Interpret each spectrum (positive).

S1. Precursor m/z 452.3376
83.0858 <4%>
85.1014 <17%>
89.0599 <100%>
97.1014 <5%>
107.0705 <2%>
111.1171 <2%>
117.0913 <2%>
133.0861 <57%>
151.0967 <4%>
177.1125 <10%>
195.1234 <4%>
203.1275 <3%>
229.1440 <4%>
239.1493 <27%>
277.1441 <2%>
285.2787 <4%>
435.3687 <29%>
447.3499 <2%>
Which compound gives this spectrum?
Likely formula C26H42O5 ([M+NH4]+, ion C26H46NO5+). This scan alone may not settle the call. (p = 0.81). RT = 680 s.
Annotated peaks: 97.1014 = C7H13+ | 85.1014 = C6H13+ | 83.0858 = C6H11+

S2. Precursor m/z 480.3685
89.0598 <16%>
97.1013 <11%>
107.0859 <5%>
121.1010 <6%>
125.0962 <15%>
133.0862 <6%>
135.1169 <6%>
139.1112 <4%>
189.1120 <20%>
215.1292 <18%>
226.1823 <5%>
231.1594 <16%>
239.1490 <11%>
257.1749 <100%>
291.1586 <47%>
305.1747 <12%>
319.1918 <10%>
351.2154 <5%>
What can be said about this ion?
Tentative composition C28H50NO5+. (p = 0.79). RT = 694 s.
Annotated peaks: 257.1749 = C14H25O4+ | 231.1594 = C12H23O4+ | 189.1120 = C9H17O4+ | 139.1112 = C9H15O+ | 135.1169 = C10H15+ | 125.0962 = C8H13O+ | 121.1010 = C9H13+ | 107.0859 = C8H11+ | 97.1013 = C7H13+

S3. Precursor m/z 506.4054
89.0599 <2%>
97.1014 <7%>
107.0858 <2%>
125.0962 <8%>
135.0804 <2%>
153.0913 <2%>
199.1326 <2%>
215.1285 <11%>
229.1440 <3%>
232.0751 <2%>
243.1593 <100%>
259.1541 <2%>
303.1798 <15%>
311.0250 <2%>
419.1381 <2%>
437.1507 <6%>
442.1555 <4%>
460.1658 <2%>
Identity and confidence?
Tentative composition C27H56NO7+. Another ion of the same compound would help confirm this. (p = 0.80). RT = 688 s.
Annotated peaks: 243.1593 = C13H23O4+ | 215.1285 = C11H19O4+ | 125.0962 = C8H13O+ | 97.1014 = C7H13+

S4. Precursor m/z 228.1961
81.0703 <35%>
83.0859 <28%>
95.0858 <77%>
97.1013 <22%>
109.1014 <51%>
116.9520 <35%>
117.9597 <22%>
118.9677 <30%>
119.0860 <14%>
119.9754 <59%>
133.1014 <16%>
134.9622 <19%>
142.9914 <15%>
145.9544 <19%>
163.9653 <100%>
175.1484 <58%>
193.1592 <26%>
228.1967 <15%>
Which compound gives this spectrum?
Composition C13H26NO2+; not identified further. (p = 0.99). RT = 719 s.
Annotated peaks: 228.1967 = C13H26NO2+ (precursor) | 193.1592 = C13H21O+ (loss of H2O + NH3) | 175.1484 = C13H19+ (loss of 2 H2O + NH3) | 133.1014 = C10H13+ (loss of C3H13NO2) | 119.0860 = C9H11+ | 109.1014 = C8H13+ | 97.1013 = C7H13+ | 95.0858 = C7H11+ | 83.0859 = C6H11+ | 81.0703 = C6H9+

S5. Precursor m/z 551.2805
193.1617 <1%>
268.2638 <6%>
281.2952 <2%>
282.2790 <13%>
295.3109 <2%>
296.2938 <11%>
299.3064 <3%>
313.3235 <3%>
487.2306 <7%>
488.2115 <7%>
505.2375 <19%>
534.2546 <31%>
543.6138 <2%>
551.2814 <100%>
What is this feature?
Mass differences fit NH3 to 534.2546, C2H6O to 505.2375. Formula: undetermined. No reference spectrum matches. RT = 706 s

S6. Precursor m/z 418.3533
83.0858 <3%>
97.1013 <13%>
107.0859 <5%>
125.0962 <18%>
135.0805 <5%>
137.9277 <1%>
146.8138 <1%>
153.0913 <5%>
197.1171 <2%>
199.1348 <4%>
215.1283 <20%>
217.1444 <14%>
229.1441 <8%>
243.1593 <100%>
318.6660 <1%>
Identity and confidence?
Low-mass fragments fit 135.0805 C9H11O+, 125.0962 C8H13O+, 97.1013 C7H13+. Ranked ion formulas (unconfirmed): C23H48NO5+ 0.45. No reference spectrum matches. RT = 697 s

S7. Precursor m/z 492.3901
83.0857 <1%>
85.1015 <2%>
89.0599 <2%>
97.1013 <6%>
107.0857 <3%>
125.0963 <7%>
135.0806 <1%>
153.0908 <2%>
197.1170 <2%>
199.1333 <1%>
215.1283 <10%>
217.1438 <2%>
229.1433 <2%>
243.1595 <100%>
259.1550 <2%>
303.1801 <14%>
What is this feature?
Tentative composition C26H54NO7+. Another ion of the same compound would help confirm this. (p = 0.87). RT = 678 s.
Annotated peaks: 243.1595 = C13H23O4+ | 215.1283 = C11H19O4+ | 125.0963 = C8H13O+ | 97.1013 = C7H13+

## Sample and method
Mass spectrometer: Q-Exactive
This injection: run type: blank; method: Q-Exactive LC-MS/MS
Project: DOM Scripps Pier - 02162016
MassIVE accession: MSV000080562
